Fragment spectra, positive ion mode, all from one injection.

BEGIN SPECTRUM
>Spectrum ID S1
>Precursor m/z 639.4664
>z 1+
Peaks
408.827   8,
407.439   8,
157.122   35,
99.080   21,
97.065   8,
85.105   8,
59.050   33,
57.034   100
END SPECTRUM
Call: Tentative composition C33H67O11+. (p = 0.66). Eluted at 394 s.
Structure candidates, most likely first: PPG (11), CC(O)COC(C)COC(C)COC(C)COC(C)COC(C)COC(C)COC(C)COC(C)COC(C)COC(C)CO as [M+H-H2O]+: 0.08; C=CCOCC(C)OCC(C)OCC(C)OCC(C)OCC(C)OCC(C)OCC(C)OCC(C)OCC(C)OCC(C)O as [M+H]+ (in silico): 0.06; C=CCOC(C)COC(C)COC(C)COC(C)COC(C)COC(C)COC(C)COC(C)COC(C)COC(C)CO as [M+H]+ (in silico): 0.06; other: 0.80

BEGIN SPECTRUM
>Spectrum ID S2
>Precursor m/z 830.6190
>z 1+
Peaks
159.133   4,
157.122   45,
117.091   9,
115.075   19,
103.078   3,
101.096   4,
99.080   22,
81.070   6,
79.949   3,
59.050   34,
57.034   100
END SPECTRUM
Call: C42H88NO14+; most likely C42H84O14 as [M+NH4]+. No structure assigned. (p = 0.83). Eluted at 444 s.
Structure candidates for C42H84O14 [M+NH4]+, most likely first: C=CCOC(C)COC(C)COC(C)COC(C)COC(C)COC(C)COC(C)COC(C)COC(C)COC(C)COC(C)COC(C)COC(C)CO (in silico): 0.15; C=CCOCC(C)OCC(C)OCC(C)OCC(C)OCC(C)OCC(C)OCC(C)OCC(C)OCC(C)OCC(C)OCC(C)OCC(C)OCC(C)O (in silico): 0.06; other: 0.79

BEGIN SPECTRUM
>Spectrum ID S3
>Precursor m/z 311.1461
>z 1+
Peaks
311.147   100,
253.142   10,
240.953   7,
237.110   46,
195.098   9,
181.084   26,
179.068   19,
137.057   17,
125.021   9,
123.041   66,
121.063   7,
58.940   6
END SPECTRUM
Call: C14H24NaO6+; most likely C14H24O6 as [M+Na]+. No structure assigned. A better scan would help confirm this. (p = 0.81). Eluted at 414 s.

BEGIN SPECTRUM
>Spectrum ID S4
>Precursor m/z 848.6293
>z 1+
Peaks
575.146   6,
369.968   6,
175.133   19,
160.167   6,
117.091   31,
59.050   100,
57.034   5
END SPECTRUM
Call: Likely CC(O)COC(C)COC(C)COC(C)COC(C)COC(C)COC(C)COC(C)COC(C)COC(C)COC(C)COC(C)COC(C)COC(C)CO (C42H86O15, [M+NH4]+). (p = 0.79). Eluted at 385 s.
Structure candidates for C42H86O15 [M+NH4]+, most likely first: CC(O)COC(C)COC(C)COC(C)COC(C)COC(C)COC(C)COC(C)COC(C)COC(C)COC(C)COC(C)COC(C)COC(C)CO: 0.79; other: 0.21

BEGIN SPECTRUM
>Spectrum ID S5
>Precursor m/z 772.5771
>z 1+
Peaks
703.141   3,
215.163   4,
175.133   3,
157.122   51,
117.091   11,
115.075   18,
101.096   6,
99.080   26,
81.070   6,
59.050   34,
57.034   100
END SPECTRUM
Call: C39H82NO13+; most likely C39H78O13 as [M+NH4]+. No structure assigned. (p = 0.82). Eluted at 429 s.
Structure candidates for C39H78O13 [M+NH4]+, most likely first: C=CCOCC(C)OCC(C)OCC(C)OCC(C)OCC(C)OCC(C)OCC(C)OCC(C)OCC(C)OCC(C)OCC(C)OCC(C)O (in silico): 0.13; C=CCOC(C)COC(C)COC(C)COC(C)COC(C)COC(C)COC(C)COC(C)COC(C)COC(C)COC(C)COC(C)CO (in silico): 0.06; other: 0.81

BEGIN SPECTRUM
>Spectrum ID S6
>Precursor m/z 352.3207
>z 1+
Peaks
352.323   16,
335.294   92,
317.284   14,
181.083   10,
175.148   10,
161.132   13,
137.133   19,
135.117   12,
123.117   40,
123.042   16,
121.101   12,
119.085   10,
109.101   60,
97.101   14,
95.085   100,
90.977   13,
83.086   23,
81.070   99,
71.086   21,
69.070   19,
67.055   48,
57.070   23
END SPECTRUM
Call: Tentatively the lipid FA 22:3 (C22H38O2, [M+NH4]+). (p = 0.52). Eluted at 448 s.

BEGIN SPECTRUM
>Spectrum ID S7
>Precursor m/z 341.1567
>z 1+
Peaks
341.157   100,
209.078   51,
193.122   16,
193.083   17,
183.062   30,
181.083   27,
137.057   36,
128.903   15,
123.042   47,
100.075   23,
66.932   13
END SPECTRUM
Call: C15H26NaO7+; most likely C15H26O7 as [M+Na]+. No structure assigned. (p = 0.71). Eluted at 410 s.

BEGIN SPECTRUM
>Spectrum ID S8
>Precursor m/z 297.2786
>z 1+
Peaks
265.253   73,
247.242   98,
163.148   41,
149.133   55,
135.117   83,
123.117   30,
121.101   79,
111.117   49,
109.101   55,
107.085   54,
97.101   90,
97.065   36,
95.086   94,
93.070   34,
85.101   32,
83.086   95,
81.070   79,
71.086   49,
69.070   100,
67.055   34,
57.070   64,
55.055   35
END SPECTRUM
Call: Tentatively the lipid FA 18:1 methyl ester (C19H36O2, [M+H]+). (p = 0.65). Eluted at 468 s.

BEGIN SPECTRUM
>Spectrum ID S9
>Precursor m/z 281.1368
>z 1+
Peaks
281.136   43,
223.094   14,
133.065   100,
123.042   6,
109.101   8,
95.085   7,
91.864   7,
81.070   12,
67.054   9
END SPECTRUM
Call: C15H21O5+; most likely C15H20O5 as [M+H]+. No structure assigned. (p = 0.84). Eluted at 364 s.

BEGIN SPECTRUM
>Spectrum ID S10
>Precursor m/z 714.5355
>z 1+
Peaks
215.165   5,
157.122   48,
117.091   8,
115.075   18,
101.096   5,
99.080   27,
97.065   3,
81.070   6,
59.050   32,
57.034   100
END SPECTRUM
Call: Tentative composition C36H76NO12+. (p = 0.57). Eluted at 413 s.
Structure candidates for C36H72O12 [M+NH4]+, most likely first: C=CCOCC(C)OCC(C)OCC(C)OCC(C)OCC(C)OCC(C)OCC(C)OCC(C)OCC(C)OCC(C)OCC(C)O (in silico): 0.14; other: 0.86

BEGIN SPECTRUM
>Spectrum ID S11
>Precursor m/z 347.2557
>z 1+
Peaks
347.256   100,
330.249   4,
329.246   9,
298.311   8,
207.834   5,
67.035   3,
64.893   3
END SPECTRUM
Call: Likely CC(CCC1C(C)(O)CCC2C(C)(C)CCCC21C)CC(=O)O (C20H36O3, [M+Na]+). Eluted at 387 s.

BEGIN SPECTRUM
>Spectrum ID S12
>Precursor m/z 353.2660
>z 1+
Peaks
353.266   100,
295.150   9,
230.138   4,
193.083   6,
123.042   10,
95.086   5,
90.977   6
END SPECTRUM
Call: Tentatively the lipid MG 16:0 (C19H38O4, [M+Na]+). (p = 0.52). Eluted at 411 s.

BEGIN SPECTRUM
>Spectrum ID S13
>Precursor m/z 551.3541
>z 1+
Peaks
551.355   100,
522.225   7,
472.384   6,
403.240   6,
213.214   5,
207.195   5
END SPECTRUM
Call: Tentative composition C29H52NaO8+. This ion alone may not settle the call. Eluted at 411 s.

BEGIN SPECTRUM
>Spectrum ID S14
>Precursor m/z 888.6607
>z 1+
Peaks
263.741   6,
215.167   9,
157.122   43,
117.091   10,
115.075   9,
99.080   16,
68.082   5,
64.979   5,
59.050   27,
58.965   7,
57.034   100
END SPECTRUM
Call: Tentative composition C45H94NO15+. (p = 0.55). Eluted at 459 s.
Structure candidates for C45H90O15 [M+NH4]+, most likely first: C=CCOC(C)COC(C)COC(C)COC(C)COC(C)COC(C)COC(C)COC(C)COC(C)COC(C)COC(C)COC(C)COC(C)COC(C)CO (in silico): 0.10; other: 0.90

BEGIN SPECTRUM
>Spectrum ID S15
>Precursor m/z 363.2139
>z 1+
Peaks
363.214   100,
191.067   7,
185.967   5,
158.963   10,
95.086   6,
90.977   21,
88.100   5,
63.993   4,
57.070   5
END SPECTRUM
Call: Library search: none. No confident formula. Fragments with one fitting formula: 95.086 C7H11+, 57.070 C4H9+. Eluted at 404 s.

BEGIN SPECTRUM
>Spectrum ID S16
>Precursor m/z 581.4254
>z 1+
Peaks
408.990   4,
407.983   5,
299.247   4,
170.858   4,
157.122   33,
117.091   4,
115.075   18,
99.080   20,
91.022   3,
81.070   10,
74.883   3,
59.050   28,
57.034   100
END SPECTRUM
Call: C30H61O10+; most likely C30H60O10 as [M+H]+. No structure assigned. (p = 0.74). Eluted at 377 s.
Structure candidates, most likely first: C=CCOCC(C)OCC(C)OCC(C)OCC(C)OCC(C)OCC(C)OCC(C)OCC(C)OCC(C)O as [M+H]+ (in silico): 0.09; PPG (10), CC(O)COC(C)COC(C)COC(C)COC(C)COC(C)COC(C)COC(C)COC(C)COC(C)CO as [M+H-H2O]+: 0.09; C=CCOC(C)COC(C)COC(C)COC(C)COC(C)COC(C)COC(C)COC(C)COC(C)CO as [M+H]+ (in silico): 0.05; C=CCOCC(C)OCC(C)OCC(C)OCC(C)O as [2M+H]+: 0.05; other: 0.72

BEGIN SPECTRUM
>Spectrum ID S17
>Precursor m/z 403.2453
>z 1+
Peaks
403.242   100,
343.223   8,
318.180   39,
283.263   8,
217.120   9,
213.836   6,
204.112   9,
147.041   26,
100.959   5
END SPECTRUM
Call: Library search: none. Formula candidates: C22H36NaO5+, score 0.11. Precursor loses C2H4O2 to 343.223. Eluted at 419 s.

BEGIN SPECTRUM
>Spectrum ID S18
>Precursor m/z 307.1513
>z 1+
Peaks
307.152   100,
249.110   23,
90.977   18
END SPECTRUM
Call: Tentative composition C15H24NaO5+. (p = 0.82). Eluted at 483 s.

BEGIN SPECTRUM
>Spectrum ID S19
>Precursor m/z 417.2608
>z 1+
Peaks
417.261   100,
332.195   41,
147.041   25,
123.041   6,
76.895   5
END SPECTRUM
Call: Tentative composition C23H38NaO5+. (p = 0.54). Eluted at 474 s.

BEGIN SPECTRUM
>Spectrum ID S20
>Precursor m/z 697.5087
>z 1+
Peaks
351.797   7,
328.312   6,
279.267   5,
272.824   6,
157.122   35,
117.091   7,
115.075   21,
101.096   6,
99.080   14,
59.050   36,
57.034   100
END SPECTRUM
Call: Tentative composition C36H73O12+. (p = 0.73). Eluted at 413 s.
Structure candidates, most likely first: PPG (12), CC(O)COC(C)COC(C)COC(C)COC(C)COC(C)COC(C)COC(C)COC(C)COC(C)COC(C)COC(C)CO as [M+H-H2O]+: 0.11; C=CCOCC(C)OCC(C)OCC(C)OCC(C)OCC(C)OCC(C)OCC(C)OCC(C)OCC(C)OCC(C)OCC(C)O as [M+H]+ (in silico): 0.06; C=CCOC(C)COC(C)COC(C)COC(C)COC(C)COC(C)COC(C)COC(C)COC(C)COC(C)COC(C)CO as [M+H]+ (in silico): 0.05; C=CCOCC(C)OCC(C)OCC(C)OCC(C)OCC(C)O as [2M+H]+: 0.05; other: 0.73

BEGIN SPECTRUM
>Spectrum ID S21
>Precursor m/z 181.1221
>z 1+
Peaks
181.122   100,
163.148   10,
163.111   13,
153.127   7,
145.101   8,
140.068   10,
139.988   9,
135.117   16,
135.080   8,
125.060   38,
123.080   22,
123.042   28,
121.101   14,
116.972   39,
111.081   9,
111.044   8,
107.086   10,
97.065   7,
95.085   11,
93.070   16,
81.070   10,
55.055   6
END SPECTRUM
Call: C11H17O2+; most likely C11H16O2 as [M+H]+. No structure assigned. (p = 0.92). Eluted at 405 s.

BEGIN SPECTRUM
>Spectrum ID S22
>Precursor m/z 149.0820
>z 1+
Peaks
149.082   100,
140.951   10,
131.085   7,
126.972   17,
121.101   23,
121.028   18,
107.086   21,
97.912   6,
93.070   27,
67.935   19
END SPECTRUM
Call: Tentative composition C7H9N4+. A better scan would help confirm this. Eluted at 452 s.

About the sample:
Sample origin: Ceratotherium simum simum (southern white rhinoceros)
Instrument: Q Exactive
Latitude and longitude as deposited: 32.88 N, 117.23 W
Method: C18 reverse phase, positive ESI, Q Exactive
Extract: methanol-water (1:1)
Material: feces
Setting: zoo
Health: healthy
Sex: female
Title: SD Zoo - Rhino fecal samples 2019
